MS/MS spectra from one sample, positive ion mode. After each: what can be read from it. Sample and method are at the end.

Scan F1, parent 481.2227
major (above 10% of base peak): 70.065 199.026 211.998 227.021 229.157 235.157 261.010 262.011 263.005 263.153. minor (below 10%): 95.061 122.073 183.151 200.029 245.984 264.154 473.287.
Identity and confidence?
Fragments with one fitting formula: 95.061 C5H7N2+, 70.065 C4H8N+. Retention time: 9.2 min.

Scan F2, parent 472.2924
major (above 10% of base peak): 81.070 [C6H9+] 90.055 [C3H8NO2+] 95.086 [C7H11+] 109.102 [C8H13+] 135.118 [C10H15+] 337.242 350.271 [C21H36NO3+] 382.297 [C22H40NO4+ loss of C2H2O4] 383.300 454.283 [C24H40NO7+ loss of H2O] 472.291 [precursor]. minor (below 10%): 87.044 [C4H7O2+] 91.055 [C7H7+] 93.071 [C7H9+] 107.085 [C8H11+] 121.102 [C9H13+] 123.117 [C9H15+] 133.102 [C10H13+] 147.119 287.204 422.255 [C23H36NO6+ loss of CH6O2] 455.282.
Identity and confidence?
C24H42NO8+; most likely C24H41NO8 as [M+H]+. No structure assigned. Likely class: Carboxylic acids and derivatives. Retention time: 9.3 min.

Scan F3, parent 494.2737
major (above 10% of base peak): 418.259 494.274 [precursor]. minor (below 10%): 70.065 [C4H8N+] 229.157 390.263.
Best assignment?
C24H41NNaO8+; most likely C24H41NO8 as [M+Na]+. No structure assigned. Retention time: 9.3 min.

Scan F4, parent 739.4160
major (above 10% of base peak): 70.065 [C4H8N+] 183.151 229.157 230.160 273.137 301.131 439.292 511.267 739.412 [precursor]. minor (below 10%): 188.046 [C9H6N3O2+] 206.060 211.147 [C11H19N2O2+] 261.008 274.139 302.135 398.184 440.295 512.268.
What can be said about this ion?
C37H55N8O8+; most likely C37H54N8O8 as [M+H]+. No structure assigned. Likely class: Carboxylic acids and derivatives. Retention time: 9.3 min.

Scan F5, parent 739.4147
major (above 10% of base peak): 70.064 [C4H8N+] 183.151 229.156 230.159 273.136 301.131 439.292 739.412 [precursor]. minor (below 10%): 188.046 [C9H6N3O2+] 206.059 211.146 [C11H19N2O2+] 261.010 274.140 302.134 398.184 440.296 511.267 512.268.
What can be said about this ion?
C37H55N8O8+; most likely C37H54N8O8 as [M+H]+. No structure assigned. Likely class: Carboxylic acids and derivatives. Retention time: 9.3 min.

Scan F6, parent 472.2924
major (above 10% of base peak): 81.070 [C6H9+] 90.055 [C3H8NO2+] 95.086 [C7H11+] 107.086 [C8H11+] 109.102 [C8H13+] 121.103 [C9H13+] 337.238 [C20H33O4+] 350.272 [C21H36NO3+] 382.297 [C22H40NO4+ loss of C2H2O4] 383.299 454.281 [C24H40NO7+ loss of H2O] 472.291 [precursor]. minor (below 10%): 72.044 [C3H6NO+] 79.054 [C6H7+] 87.044 [C4H7O2+] 91.055 [C7H7+] 93.070 [C7H9+] 104.071 [C4H10NO2+] 105.071 [C8H9+] 135.118 [C10H15+] 287.203 422.256 [C23H36NO6+ loss of CH6O2].
Which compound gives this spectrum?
C24H42NO8+; most likely C24H41NO8 as [M+H]+. No structure assigned. Likely class: Carboxylic acids and derivatives. Retention time: 9.3 min.

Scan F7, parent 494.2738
major (above 10% of base peak): 390.262 [C21H37NNaO4+] 418.258 494.273 [precursor]. minor (below 10%): 70.064 [C4H8N+] 261.010 462.251 [C23H37NNaO7+ loss of CH4O].
Annotation?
Best ion formula, uncertain: C24H41NNaO8+. A better scan would help confirm this. Retention time: 9.3 min.

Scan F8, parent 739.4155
major (above 10% of base peak): 70.065 [C4H8N+] 183.151 229.157 230.160 270.147 273.137 301.132 439.294 511.266 739.415 [precursor]. minor (below 10%): 188.048 211.146 [C11H19N2O2+] 218.153 261.010 274.141 302.135 398.185 440.296 512.271.
What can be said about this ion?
C37H55N8O8+; most likely C37H54N8O8 as [M+H]+. No structure assigned. Likely class: Carboxylic acids and derivatives. Retention time: 9.3 min.

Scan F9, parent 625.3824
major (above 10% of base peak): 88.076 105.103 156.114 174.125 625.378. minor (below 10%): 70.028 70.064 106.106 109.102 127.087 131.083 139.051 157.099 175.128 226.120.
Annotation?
Fragments with one fitting formula: 105.103 C4H13N2O+, 88.076 C4H10NO+, 70.064 C4H8N+. Retention time: 9.4 min.

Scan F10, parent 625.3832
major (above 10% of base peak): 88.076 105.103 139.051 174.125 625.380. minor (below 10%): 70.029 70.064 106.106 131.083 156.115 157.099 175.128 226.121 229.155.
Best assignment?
Fragments with one fitting formula: 105.103 C4H13N2O+, 88.076 C4H10NO+, 70.029 C3H4NO+. Retention time: 9.5 min.

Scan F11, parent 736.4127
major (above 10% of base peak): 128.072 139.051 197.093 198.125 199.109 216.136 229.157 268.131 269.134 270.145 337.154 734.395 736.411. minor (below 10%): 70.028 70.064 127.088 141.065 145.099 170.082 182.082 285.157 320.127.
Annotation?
Fragments with one fitting formula: 70.064 C4H8N+, 70.028 C3H4NO+. Retention time: 9.5 min.

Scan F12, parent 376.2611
major (above 10% of base peak): 209.130 [C11H17N2O2+] 292.205 [C16H26N3O2+ from *Nc1cc(NC(=O)C(C)(C)C)cc(NC(=O)C(C)(C)C)c1] 302.189 [C17H24N3O2+ loss of C4H10O] 376.261 [precursor]. minor (below 10%): 125.072 [C6H9N2O+] 126.055 [C6H8NO2+] 191.120 208.146 [C11H18N3O+] 210.133 218.130 [C12H16N3O+] 219.115 [C12H15N2O2+] 275.178 [C16H23N2O2+ from *c1cc(NC(=O)C(C)(C)C)cc(NC(=O)C(C)(C)C)c1] 276.181 293.190 303.192.
Identity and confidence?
[M+H]+ of C21H33N3O3, probably CC(C)(C)C(=O)Nc1cc(NC(=O)C(C)(C)C)cc(NC(=O)C(C)(C)C)c1. Likely class: Benzene and substituted derivatives. Retention time: 9.5 min.
Ranked candidates for C21H33N3O3 [M+H]+: CC(C)(C)C(=O)Nc1cc(NC(=O)C(C)(C)C)cc(NC(=O)C(C)(C)C)c1, p=0.71; not listed, p=0.29

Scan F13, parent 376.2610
major (above 10% of base peak): 209.130 [C11H17N2O2+] 292.204 [C16H26N3O2+ from *Nc1cc(NC(=O)C(C)(C)C)cc(NC(=O)C(C)(C)C)c1] 302.188 [C17H24N3O2+ loss of C4H10O] 376.260 [precursor]. minor (below 10%): 125.072 [C6H9N2O+] 126.056 [C6H8NO2+] 191.119 [C11H15N2O+] 208.146 [C11H18N3O+] 210.132 218.131 [C12H16N3O+] 219.115 [C12H15N2O2+] 274.194 [C16H24N3O+] 275.177 [C16H23N2O2+ from *c1cc(NC(=O)C(C)(C)C)cc(NC(=O)C(C)(C)C)c1] 276.180 293.189 [C16H25N2O3+ loss of C5H9N] 294.193 303.192 343.227 358.249 [C21H32N3O2+ loss of H2O].
What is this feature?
[M+H]+ of C21H33N3O3, probably CC(C)(C)C(=O)Nc1cc(NC(=O)C(C)(C)C)cc(NC(=O)C(C)(C)C)c1. Likely class: Benzene and substituted derivatives. Retention time: 9.5 min.
Ranked candidates for C21H33N3O3 [M+H]+: CC(C)(C)C(=O)Nc1cc(NC(=O)C(C)(C)C)cc(NC(=O)C(C)(C)C)c1, p=0.71; not listed, p=0.29

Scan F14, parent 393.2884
major (above 10% of base peak): 292.202 [C16H26N3O2+] 302.188 [C19H26O3+•] 376.260 [C21H34N3O3+ loss of NH3] 377.263. minor (below 10%): 209.130 [C11H17N2O2+] 218.131 275.177 [C16H23N2O2+] 293.189 [C16H25N2O3+] 303.192 358.250.
Best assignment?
[M+NH4]+ of C21H33N3O3; best candidate, uncertain: CC(C)(C)C(=O)Nc1cc(NC(=O)C(C)(C)C)cc(NC(=O)C(C)(C)C)c1. Likely class: Benzene and substituted derivatives. Retention time: 9.5 min.
Ranked candidates for C21H33N3O3 [M+NH4]+: CC(C)(C)C(=O)Nc1cc(NC(=O)C(C)(C)C)cc(NC(=O)C(C)(C)C)c1, p=0.51; N-[3,5-bis(2-methylbutanoylamino)phenyl]-2-methylbutanamide, CCC(C)C(=O)Nc1cc(NC(=O)C(C)CC)cc(NC(=O)C(C)CC)c1, p=0.05; not listed, p=0.44

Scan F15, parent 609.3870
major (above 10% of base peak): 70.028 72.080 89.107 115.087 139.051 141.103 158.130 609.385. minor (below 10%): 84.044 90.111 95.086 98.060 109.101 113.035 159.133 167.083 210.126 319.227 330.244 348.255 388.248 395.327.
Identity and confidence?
Fragments with one fitting formula: 115.087 C5H11N2O+, 89.107 C4H13N2+, 72.080 C4H10N+, 70.028 C3H4NO+. Retention time: 9.6 min.

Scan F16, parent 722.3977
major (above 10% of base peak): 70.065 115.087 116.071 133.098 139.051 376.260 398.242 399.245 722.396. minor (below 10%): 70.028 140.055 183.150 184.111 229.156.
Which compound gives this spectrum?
Fragments with one fitting formula: 116.071 C5H10NO2+, 115.087 C5H11N2O+, 70.065 C4H8N+, 70.028 C3H4NO+. Retention time: 9.6 min.

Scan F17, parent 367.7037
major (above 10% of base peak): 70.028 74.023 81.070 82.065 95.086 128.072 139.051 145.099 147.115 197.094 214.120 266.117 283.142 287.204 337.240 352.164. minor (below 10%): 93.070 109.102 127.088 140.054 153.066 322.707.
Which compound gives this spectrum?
Fragments with one fitting formula: 127.088 C6H11N2O+, 109.102 C8H13+, 95.086 C7H11+, 93.070 C7H9+, 82.065 C5H8N+, 81.070 C6H9+, 74.023 C2H4NO2+, 70.028 C3H4NO+. Retention time: 9.6 min.

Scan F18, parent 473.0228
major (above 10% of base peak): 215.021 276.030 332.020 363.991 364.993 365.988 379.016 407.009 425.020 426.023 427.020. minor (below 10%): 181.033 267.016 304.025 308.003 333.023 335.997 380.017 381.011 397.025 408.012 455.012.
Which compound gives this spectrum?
Reads as iron adduct ion (FeC14H20NO12Na+). Retention time: 9.6 min.

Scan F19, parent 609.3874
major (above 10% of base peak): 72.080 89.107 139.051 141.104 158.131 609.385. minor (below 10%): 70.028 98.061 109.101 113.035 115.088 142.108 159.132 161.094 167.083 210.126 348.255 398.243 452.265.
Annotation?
Fragments with one fitting formula: 141.104 C7H13N2O+, 115.088 C5H11N2O+, 89.107 C4H13N2+, 72.080 C4H10N+, 70.028 C3H4NO+. Retention time: 9.7 min.

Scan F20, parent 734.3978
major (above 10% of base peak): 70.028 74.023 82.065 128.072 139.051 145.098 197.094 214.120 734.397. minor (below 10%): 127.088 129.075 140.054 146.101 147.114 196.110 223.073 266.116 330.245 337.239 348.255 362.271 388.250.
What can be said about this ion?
Fragments with one fitting formula: 82.065 C5H8N+, 74.023 C2H4NO2+, 70.028 C3H4NO+. Retention time: 9.7 min.

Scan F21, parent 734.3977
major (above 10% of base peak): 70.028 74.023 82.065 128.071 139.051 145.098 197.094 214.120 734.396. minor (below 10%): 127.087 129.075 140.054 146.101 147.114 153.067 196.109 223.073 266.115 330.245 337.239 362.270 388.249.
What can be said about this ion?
Fragments with one fitting formula: 74.023 C2H4NO2+, 70.028 C3H4NO+. Retention time: 9.7 min.

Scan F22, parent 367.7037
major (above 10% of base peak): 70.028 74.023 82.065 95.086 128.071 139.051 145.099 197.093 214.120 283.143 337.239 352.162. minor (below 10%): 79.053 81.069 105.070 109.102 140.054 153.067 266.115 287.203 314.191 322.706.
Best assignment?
Fragments with one fitting formula: 109.102 C8H13+, 105.070 C8H9+, 95.086 C7H11+, 82.065 C5H8N+, 74.023 C2H4NO2+, 70.028 C3H4NO+. Retention time: 9.7 min.

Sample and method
Species: Burkholderia
Acquired on: impact
Sample metadata: strain: Burkholderia cenocepacia J2315; medium: LB; extract: solid-phase extraction; time: 24 h
Project: Burkholderia trimethoprim LB
